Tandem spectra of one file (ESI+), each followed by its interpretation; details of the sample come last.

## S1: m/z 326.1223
strong (>30%): 148.0753 [C9H10NO+] 194.0807 [C10H12NO3+] 280.1171 [C14H18NO5+] 326.1230 [C15H20NO7+ precursor]
medium (5-30%): 119.0490 [C8H7O+] 123.0438 [C7H7O2+] 165.0542 [C9H9O3+]
weak (<5%): 87.0440 120.0804 121.0647 135.0677 146.0594 147.0440 [C9H7O2+] 162.0759 [C6H12NO4+]
Annotation: Tentatively O=C(O)CCCC(NC(Cc1ccc(O)cc1)C(=O)O)C(=O)O or a related isomer (C15H19NO7, [M+H]+). Eluted at 1.1 min.
Ranked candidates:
  O=C(O)CCCC(NC(Cc1ccc(O)cc1)C(=O)O)C(=O)O as [M+H]+ 36%
  CC(=O)OC(C)C(NC(Cc1ccc(O)cc1)C(=O)O)C(=O)O as [M+H]+ 4%
  N-Fructosyl tyrosine, O=C(O)C(Cc1ccc(O)cc1)NCC1(O)OC(CO)C(O)C1O as [M+H-H2O]+ 3%
  not listed 57%

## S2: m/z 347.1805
strong (>30%): 98.0962 [C6H12N+] 230.1382 [C11H20NO4+] 347.1806 [C15H27N2O7+ precursor]
medium (5-30%): 86.0963 [C5H12N+] 215.1387 [C10H19N2O3+]
weak (<5%): 69.0701 87.0440 [C4H7O2+] 144.1010 162.0761
Annotation: Ion formula probably C15H27N2O7+. Eluted at 1.8 min.

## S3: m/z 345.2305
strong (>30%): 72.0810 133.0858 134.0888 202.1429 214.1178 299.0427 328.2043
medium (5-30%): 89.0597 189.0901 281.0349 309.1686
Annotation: Composition C14H34NO8+; not identified further. The selected precursor is its M+1 isotope peak. Eluted at 2.1 min.

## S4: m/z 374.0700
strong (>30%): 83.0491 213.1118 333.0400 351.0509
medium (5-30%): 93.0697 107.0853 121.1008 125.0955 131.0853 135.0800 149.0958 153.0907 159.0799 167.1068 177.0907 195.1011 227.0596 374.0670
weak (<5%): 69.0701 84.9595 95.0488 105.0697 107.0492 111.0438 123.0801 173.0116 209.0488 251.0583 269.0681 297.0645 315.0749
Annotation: By mass alone: 167.1068 C10H15O2+, 153.0907 C9H13O2+, 149.0958 C10H13O+, 135.0800 C9H11O+, 131.0853 C10H11+, 125.0955 C8H13O+, 121.1008 C9H13+, 107.0853 C8H11+, 93.0697 C7H9+, 83.0491 C5H7O+. Eluted at 2.1 min.

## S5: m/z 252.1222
strong (>30%): 252.1225 [C13H18NO4+ precursor]
medium (5-30%): 152.0703 [C8H10NO2+]
weak (<5%): 59.0494 [C3H7O+] 72.0445 [C3H6NO+] 112.0756 [C6H10NO+] 124.0755 [C7H10NO+] 138.0548 [C7H8NO2+] 151.0627 [C8H9NO2+•] 159.1163 [C12H15+] 163.1478 192.1012 [C11H14NO2+] 193.0534 199.1475 211.0639 216.1737 217.1582 220.0964 [C12H14NO3+] 229.0741 234.1849
Annotation: C13H18NO4+; most likely C13H17NO4 as [M+H]+. No structure assigned. Eluted at 2.2 min.

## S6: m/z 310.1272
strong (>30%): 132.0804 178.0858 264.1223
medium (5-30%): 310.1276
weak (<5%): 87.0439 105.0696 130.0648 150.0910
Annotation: Mass differences fit CH2O2 to 264.1223, C5H8O4 to 178.0858. Formula candidates: C15H20NO6+ (100% of fragment height). The first would be C15H19NO6 as [M+H]+. Under C15H20NO6+: assigned ions: 264.1223 C14H18NO4+, 178.0858 C10H12NO2+, 132.0804 C9H10N+, 87.0439 C4H7O2+. Eluted at 2.3 min.

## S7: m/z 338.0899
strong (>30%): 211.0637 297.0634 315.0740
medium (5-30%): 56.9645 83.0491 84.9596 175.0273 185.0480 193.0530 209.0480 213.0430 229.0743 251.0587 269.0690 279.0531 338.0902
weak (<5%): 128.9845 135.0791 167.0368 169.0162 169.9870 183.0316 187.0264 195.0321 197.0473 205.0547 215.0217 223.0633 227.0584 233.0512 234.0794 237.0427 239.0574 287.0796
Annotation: Reads as metal adduct ion. Eluted at 2.3 min.

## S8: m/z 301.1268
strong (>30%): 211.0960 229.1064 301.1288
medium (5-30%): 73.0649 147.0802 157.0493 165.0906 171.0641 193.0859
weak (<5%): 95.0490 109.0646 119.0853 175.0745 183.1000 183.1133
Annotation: By mass alone: 165.0906 C10H13O2+, 157.0493 C7H9O4+, 73.0649 C4H9O+. Formula candidates: C14H21O7+ (87% of fragment height). Eluted at 2.3 min.

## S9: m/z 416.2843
strong (>30%): 89.0596 [C4H9O2+] 133.0856 371.2268 [C16H35O9+] 416.2845 [C18H42NO9+ precursor]
medium (5-30%): 177.1117
weak (<5%): 87.0439 221.1382 283.1748 327.1997
Annotation: C18H42NO9+; most likely C18H38O9 as [M+NH4]+. No structure assigned. Class: Organooxygen compounds. Eluted at 2.4 min.
Ranked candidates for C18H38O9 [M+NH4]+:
  3,6,9,12,15,18,21,24-octaoxahexacosan-1-ol, CCOCCOCCOCCOCCOCCOCCOCCOCCO 41%
  not listed 59%

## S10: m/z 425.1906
strong (>30%): 84.0807 [C5H10N+] 216.1227 [C10H18NO4+] 425.1897 [C20H29N2O8+ precursor]
medium (5-30%): 72.0809 [C4H10N+]
weak (<5%): 87.0439 [C4H7O2+] 130.0861 293.1487
Annotation: C20H29N2O8+; most likely C20H28N2O8 as [M+H]+. No structure assigned. This scan alone may not settle the call. Eluted at 2.6 min.
Ranked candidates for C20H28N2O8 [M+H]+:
  O=C(CNC(Cc1ccccc1)C(=O)N1CCCC1C(=O)O)C(O)C(O)C(O)CO (in silico) 10%
  O=C(O)C1CCCN1C(=O)C(Cc1ccccc1)NCC1(O)OC(CO)C(O)C1O (in silico) 3%
  not listed 87%

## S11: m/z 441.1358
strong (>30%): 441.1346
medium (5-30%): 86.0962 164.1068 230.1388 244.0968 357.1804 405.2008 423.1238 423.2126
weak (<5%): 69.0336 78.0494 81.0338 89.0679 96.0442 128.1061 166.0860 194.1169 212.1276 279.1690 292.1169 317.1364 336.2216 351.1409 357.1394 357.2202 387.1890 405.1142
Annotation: Mass differences fit 2 H2O to 405.1142. By mass alone: 166.0860 C9H12NO2+, 164.1068 C10H14NO+, 96.0442 C5H6NO+, 86.0962 C5H12N+. Commonly read as 86.0962 (leucine or isoleucine immonium), though other structures fit. Eluted at 2.6 min.

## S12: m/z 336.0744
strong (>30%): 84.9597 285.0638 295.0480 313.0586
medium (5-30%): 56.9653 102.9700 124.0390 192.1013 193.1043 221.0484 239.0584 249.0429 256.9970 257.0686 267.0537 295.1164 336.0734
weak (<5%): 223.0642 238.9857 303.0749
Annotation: Reads as metal adduct ion. Eluted at 2.6 min.

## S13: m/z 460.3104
strong (>30%): 89.0596 [C4H9O2+] 133.0856 415.2530 [C18H39O10+] 460.3106 [C20H46NO10+ precursor]
medium (5-30%): 177.1118
weak (<5%): 87.0441 [C4H7O2+] 131.0698 221.1379 283.1735 327.2004
Annotation: Tentatively PEG-10EO, CCOCCOCCOCCOCCOCCOCCOCCOCCOCCO (C20H42O10, [M+NH4]+). Eluted at 2.7 min.
Ranked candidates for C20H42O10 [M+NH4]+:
  PEG-10EO, CCOCCOCCOCCOCCOCCOCCOCCOCCOCCO 55%
  not listed 45%

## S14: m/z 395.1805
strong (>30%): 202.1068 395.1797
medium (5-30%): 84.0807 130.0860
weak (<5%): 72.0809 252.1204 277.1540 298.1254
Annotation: Formula candidates: C19H27N2O7+ (93% of fragment height). The first would be C19H26N2O7 as [M+H]+. Under C19H27N2O7+: peaks explained: 202.1068 C9H16NO4+, 130.0860 C6H12NO2+, 84.0807 C5H10N+. Eluted at 2.7 min.

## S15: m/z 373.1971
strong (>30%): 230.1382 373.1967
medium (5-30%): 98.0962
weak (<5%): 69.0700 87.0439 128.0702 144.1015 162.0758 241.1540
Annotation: By mass alone: 98.0962 C6H12N+. Formula candidates: C17H29N2O7+ (100% of fragment height). Eluted at 2.8 min.

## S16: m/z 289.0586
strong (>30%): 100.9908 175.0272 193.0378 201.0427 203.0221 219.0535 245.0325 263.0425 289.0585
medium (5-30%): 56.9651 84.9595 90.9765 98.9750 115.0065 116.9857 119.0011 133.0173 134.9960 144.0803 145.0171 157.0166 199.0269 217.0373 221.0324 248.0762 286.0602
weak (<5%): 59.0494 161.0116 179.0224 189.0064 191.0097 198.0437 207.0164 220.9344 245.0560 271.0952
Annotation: Probably not a sample metabolite as such: calcium adduct ion, CaC10H17O7+. Eluted at 2.9 min.

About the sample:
The study covers: Phaeomoniella chlamydospora, Phaeoacremonium aleophilum, Eutypa lata
Mass spectrometer: Q Exactive
Material: fungal culture extract
Study: Fungal Siderophores
Accession: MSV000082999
